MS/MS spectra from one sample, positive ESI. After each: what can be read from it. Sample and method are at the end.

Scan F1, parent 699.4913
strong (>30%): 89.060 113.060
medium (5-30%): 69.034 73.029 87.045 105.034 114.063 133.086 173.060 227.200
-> Likely CCCCCCCCCCCC(=O)OCCOCCOCCOCCOCCOCCOCCOCCOCCOCCOCCOC or a close isomer (C35H70O13, [M+H]+). (p = 0.71). RT 18.2 min.
Ranked candidates for C35H70O13 [M+H]+: CCCCCCCCCCCC(=O)OCCOCCOCCOCCOCCOCCOCCOCCOCCOCCOCCOC 0.71 | something else 0.29
Annotated peaks: 227.200: C14H27O2+ | 113.060: C6H9O2+ | 105.034: C7H5O+ | 89.060: C4H9O2+ | 87.045: C4H7O2+ | 73.029: C3H5O2+ | 69.034: C4H5O+

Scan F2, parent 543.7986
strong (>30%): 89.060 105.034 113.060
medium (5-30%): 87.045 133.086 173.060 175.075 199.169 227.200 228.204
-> Low-mass fragments fit 89.060 C4H9O2+, 87.045 C4H7O2+. Possible markers: 89.060 (polyethylene glycol unit). No confident formula. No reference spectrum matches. RT 18.2 min.

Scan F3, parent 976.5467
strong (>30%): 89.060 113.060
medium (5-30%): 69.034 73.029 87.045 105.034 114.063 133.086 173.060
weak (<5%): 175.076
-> Low-mass fragments fit 89.060 C4H9O2+, 87.045 C4H7O2+, 73.029 C3H5O2+. Possible markers: 89.060 (polyethylene glycol unit). No confident formula. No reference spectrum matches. RT 18.1 min.

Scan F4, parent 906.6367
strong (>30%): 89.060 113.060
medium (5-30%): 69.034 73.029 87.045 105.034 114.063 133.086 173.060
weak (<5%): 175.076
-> Low-mass fragments fit 89.060 C4H9O2+, 87.045 C4H7O2+, 73.029 C3H5O2+. Possible markers: 89.060 (polyethylene glycol unit). No confident formula. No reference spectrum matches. RT 18.1 min.

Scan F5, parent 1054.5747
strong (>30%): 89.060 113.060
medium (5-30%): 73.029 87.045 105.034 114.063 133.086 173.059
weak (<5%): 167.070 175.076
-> Low-mass fragments fit 89.060 C4H9O2+, 87.045 C4H7O2+, 73.029 C3H5O2+. Possible markers: 89.060 (polyethylene glycol unit). No confident formula. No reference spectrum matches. RT 18.2 min.

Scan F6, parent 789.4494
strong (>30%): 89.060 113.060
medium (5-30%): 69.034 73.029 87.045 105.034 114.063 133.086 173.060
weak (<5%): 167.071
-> Low-mass fragments fit 89.060 C4H9O2+, 87.045 C4H7O2+, 73.029 C3H5O2+. Possible markers: 89.060 (polyethylene glycol unit). No confident formula. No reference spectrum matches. RT 18.1 min.

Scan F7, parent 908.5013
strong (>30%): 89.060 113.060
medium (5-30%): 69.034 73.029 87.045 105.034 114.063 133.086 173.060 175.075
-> Tentative composition C47H74NO16+. (p = 0.72). RT 18.1 min.
Annotated peaks: 175.075: C11H11O2+ | 113.060: C6H9O2+ | 105.034: C7H5O+ | 89.060: C4H9O2+ | 87.045: C4H7O2+ | 73.029: C3H5O2+ | 69.034: C4H5O+

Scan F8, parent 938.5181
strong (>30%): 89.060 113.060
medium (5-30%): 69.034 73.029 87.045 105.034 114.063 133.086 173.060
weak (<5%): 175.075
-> Tentative composition C48H76NO17+. (p = 0.53). RT 18.2 min.
Annotated peaks: 175.075: C11H11O2+ | 113.060: C6H9O2+ | 105.034: C7H5O+ | 89.060: C4H9O2+ | 87.045: C4H7O2+ | 73.029: C3H5O2+ | 69.034: C4H5O+

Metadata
Source: Theonella swinhoei
Acquired on: Q Exactive
Sample: strain: yellow chemotype
Title: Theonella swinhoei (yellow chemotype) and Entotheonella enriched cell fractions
